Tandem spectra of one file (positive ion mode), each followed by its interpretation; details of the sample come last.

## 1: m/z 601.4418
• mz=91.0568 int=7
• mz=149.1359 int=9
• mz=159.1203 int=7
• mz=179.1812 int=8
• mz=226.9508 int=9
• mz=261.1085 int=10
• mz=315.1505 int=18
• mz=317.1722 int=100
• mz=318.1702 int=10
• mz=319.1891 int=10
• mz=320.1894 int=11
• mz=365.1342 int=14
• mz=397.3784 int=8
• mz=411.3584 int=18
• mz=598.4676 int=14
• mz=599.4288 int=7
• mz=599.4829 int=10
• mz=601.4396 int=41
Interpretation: Best ion formula, uncertain: C37H61O6+. This scan alone may not settle the call. (p = 0.79). Elutes at 10.7 min.
Peaks:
601.4396 C37H61O6+ (precursor)
319.1891 C19H27O4+
317.1722 C19H25O4+

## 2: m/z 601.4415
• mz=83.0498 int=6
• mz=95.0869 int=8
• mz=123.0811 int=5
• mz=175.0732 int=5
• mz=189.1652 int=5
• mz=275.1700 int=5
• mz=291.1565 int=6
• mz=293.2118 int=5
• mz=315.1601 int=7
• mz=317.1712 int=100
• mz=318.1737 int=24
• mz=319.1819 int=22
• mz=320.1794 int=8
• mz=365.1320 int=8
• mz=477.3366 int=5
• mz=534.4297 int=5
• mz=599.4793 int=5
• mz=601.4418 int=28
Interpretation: Best ion formula, uncertain: C37H61O6+. This scan alone may not settle the call. Some main peaks are unassigned, so the spectrum may be mixed. Elutes at 10.7 min.

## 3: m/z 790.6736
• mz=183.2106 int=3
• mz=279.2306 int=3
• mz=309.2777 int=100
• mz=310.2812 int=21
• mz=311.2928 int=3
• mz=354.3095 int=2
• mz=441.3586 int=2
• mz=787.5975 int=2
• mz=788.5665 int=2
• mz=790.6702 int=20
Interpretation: Likely formula C45H88O9 ([M+NH4]+, ion C45H92NO9+). This scan alone may not settle the call. (p = 0.74). Elutes at 10.7 min.
Peaks:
790.6702 C45H92NO9+ (precursor)
309.2777 C20H37O2+
Ranked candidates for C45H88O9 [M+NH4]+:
CCCCCCCCC=CCCCCCCCC(=O)OCCOCCOCCOCCOCCOCCOCCOCCCCCCCCCCCCC (in silico) 15%
other 85%

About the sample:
Organism or sample type: Homo sapiens
MS platform: maXis
Study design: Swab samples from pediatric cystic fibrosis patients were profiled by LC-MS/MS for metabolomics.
Sample: clinical group: pediatric cystic fibrosis; method: maXis LC-MS/MS
Title: Pediatric CF samples
MassIVE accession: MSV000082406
